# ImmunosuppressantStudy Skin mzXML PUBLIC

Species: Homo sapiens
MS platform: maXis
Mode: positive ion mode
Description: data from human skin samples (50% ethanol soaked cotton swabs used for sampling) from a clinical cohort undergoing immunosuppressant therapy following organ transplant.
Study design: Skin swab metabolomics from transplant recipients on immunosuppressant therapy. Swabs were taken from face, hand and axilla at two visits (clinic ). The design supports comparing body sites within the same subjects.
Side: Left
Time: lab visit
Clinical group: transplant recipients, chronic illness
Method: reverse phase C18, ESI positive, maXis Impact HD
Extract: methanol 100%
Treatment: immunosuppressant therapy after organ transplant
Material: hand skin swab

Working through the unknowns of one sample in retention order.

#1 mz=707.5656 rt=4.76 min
126.061 9; 149.061 10 C9H9O2+; 165.084 9; 181.083 12 C8H14NaO3+; 184.071 14 C7H10N3O3+; 235.098 8; 240.231 42 C15H30NO+; 259.172 8; 262.213 34; 279.220 8; 281.104 8; 287.102 8; 307.272 19; 308.278 8; 331.176 9; 343.295 12 C19H39N2O3+; 365.275 100; 366.189 10 C17H29NNaO6+; 366.277 29; 368.209 10; 381.247 10 C17H34N4NaO4+; 399.194 8; 425.192 12; 519.321 9; 569.294 11; 619.335 15; 705.384 12; 705.439 14
What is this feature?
Ion formula C38H76N4NaO6+; adduct and structure open. A better scan would help confirm this.

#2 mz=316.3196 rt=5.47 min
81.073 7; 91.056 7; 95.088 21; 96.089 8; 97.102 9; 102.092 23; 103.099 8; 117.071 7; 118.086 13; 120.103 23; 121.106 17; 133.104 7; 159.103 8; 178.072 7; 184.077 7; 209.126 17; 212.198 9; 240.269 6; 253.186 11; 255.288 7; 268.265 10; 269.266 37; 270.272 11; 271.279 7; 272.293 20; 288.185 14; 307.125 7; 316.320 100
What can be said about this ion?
Tentative composition C19H42NO2+. A better scan would help confirm this.

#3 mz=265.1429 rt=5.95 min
91.057 4; 93.039 7; 98.033 5; 103.054 12 C8H7+; 107.046 7; 115.053 6; 121.029 20 C7H5O2+; 129.074 7; 131.049 5 C9H7O+; 133.065 7 C9H9O+; 135.042 6; 145.063 5; 147.043 12; 147.081 5 C10H11O+; 149.025 14; 151.040 17 C8H7O3+; 159.043 11; 163.039 23 C9H7O3+; 165.018 10 C8H5O4+; 165.085 5; 167.034 38 C8H7O4+; 177.055 15 C10H9O3+; 178.060 8; 191.071 7 C11H11O3+; 223.098 5; 247.132 18 C15H19O3+; 248.133 5; 265.143 100 C15H21O4+ precursor
Which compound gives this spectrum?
[M+H]+ of C15H20O4; a weak lead is 2-hydroxy-5-octanoylbenzoic acid, CCCCCCCC(=O)c1ccc(O)c(C(=O)O)c1 or something close to it. Likely class: Organooxygen compounds.
Possible structures for C15H20O4 [M+H]+ (probability): 2-hydroxy-5-octanoylbenzoic acid, CCCCCCCC(=O)c1ccc(O)c(C(=O)O)c1: 0.31 | 2-hydroxy-3-octanoylbenzoic acid, CCCCCCCC(=O)c1cccc(C(=O)O)c1O: 0.07 | CCCCCCCC(=O)c1cc(C(=O)O)ccc1O (in silico): 0.04 | not listed: 0.58

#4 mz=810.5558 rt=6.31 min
89.060 11 C4H9O2+; 121.063 22; 133.087 66 C6H13O3+; 163.109 20; 165.094 17; 166.094 12; 175.096 11 C8H15O4+; 177.111 45; 178.115 12; 194.126 12; 211.132 12 C12H19O3+; 237.144 12; 245.143 14 C15H19NO2+•; 247.207 52 C17H27O+; 273.220 12 C19H29O+; 280.169 14 C19H22NO+; 283.264 14; 291.233 100 C19H31O2+; 292.235 26; 299.194 11; 333.243 11 C21H33O3+; 353.223 13; 419.294 11 C29H39O2+; 471.236 11; 793.529 22 C41H77O14+; 794.527 27 C40H76NO14+; 807.464 16; 810.556 39 C41H80NO14+ precursor
What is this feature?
Tentative composition C41H80NO14+.

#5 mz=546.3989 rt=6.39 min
89.059 22; 97.103 17; 121.066 10; 121.103 10; 122.069 9; 131.071 9 C6H11O3+; 133.085 24; 143.106 10 C8H15O2+; 147.080 17 C10H11O+; 149.101 9; 163.111 14 C11H15O+; 165.089 23; 173.133 12 C13H17+; 177.115 18; 189.164 9 C14H21+; 209.116 12 C12H17O3+; 227.129 13 C12H19O4+; 235.133 13 C14H19O3+; 245.137 10 C12H21O5+; 247.204 100 C17H27O+; 248.181 11; 248.207 17; 249.211 13; 251.126 11; 291.231 47 C19H31O2+; 335.256 14; 403.234 13 C20H35O8+; 530.373 10
What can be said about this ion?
[M+NH4]+ of C29H52O8; best candidate, uncertain: CCCCCCCCCc1ccc(OCCOCCOCCOCCOCCOCCOCCO)cc1.
Possible structures for C29H52O8 [M+NH4]+ (probability): CCCCCCCCCc1ccc(OCCOCCOCCOCCOCCOCCOCCO)cc1: 0.67 | CCCCCCCCCc1ccccc1OCCOCCOCCOCCOCCOCCOCCO: 0.04 | CCCCCCC(C)(C)c1ccc(OCCOCCOCCOCCOCCOCCOCCO)cc1: 0.03 | not listed: 0.26

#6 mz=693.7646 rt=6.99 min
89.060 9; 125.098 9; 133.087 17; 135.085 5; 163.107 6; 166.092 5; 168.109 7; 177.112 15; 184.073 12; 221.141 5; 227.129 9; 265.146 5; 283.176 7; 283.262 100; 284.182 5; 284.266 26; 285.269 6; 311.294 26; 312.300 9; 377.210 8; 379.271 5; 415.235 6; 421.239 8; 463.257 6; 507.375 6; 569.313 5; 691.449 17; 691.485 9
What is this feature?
Low-mass fragments fit 163.107 C6H15N2O3+, 89.060 C4H9O2+.

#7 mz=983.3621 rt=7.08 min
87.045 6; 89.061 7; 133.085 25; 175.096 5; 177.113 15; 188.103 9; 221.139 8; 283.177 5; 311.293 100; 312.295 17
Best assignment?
Low-mass fragments fit 89.061 C4H9O2+, 87.045 C4H7O2+.

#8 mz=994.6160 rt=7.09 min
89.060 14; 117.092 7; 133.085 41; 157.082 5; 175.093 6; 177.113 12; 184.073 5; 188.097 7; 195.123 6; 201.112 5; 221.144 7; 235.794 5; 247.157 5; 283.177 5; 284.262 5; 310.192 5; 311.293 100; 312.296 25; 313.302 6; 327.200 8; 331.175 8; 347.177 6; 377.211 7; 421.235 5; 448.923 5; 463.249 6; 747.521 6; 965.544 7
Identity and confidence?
Low-mass fragments fit 117.092 C6H13O2+, 89.060 C4H9O2+.

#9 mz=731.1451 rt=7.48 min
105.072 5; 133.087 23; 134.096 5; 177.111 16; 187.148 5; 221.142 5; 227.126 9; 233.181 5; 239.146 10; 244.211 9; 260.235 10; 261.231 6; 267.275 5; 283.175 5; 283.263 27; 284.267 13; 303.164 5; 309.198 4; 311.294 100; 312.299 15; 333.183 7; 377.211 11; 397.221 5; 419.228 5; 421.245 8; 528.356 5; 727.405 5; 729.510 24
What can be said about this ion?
Low-mass fragments fit 134.096 C9H12N+, 133.087 C6H13O3+.

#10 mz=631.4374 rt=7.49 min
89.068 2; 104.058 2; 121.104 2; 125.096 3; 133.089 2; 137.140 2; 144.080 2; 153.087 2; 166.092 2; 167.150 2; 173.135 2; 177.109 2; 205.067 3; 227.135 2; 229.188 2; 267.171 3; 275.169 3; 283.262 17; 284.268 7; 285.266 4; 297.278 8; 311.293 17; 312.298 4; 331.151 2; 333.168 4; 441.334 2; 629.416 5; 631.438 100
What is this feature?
Tentative composition C32H64NaO10+. Another ion of the same compound would help confirm this.

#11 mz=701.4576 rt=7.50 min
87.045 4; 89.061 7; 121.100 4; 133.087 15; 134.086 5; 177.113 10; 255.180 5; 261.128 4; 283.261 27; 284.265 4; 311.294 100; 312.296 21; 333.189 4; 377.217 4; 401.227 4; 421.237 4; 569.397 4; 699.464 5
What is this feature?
Low-mass fragments fit 133.087 C6H13O3+, 89.061 C4H9O2+.

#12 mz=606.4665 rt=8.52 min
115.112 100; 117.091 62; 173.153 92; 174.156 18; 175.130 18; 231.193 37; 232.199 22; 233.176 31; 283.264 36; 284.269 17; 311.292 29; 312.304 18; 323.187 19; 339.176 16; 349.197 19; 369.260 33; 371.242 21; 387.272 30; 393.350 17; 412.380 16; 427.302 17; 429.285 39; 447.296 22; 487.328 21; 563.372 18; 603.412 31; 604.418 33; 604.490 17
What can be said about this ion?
Low-mass fragments fit 117.091 C6H13O2+, 115.112 C7H15O+.

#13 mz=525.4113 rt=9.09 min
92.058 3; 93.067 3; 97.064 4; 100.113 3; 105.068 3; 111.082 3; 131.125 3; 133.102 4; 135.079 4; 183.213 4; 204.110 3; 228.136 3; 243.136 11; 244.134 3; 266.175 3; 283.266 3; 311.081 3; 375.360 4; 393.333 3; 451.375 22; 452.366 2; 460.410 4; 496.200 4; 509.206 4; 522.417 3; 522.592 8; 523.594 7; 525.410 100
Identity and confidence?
Low-mass fragments fit 133.102 C10H13+, 100.113 C6H14N+.

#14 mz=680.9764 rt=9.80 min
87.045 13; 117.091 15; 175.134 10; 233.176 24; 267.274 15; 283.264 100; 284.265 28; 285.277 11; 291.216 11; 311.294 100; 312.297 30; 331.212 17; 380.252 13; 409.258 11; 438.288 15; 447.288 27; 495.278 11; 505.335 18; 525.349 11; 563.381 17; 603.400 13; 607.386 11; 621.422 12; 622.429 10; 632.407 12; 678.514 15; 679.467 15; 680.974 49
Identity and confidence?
Low-mass fragments fit 117.091 C6H13O2+, 87.045 C4H7O2+.
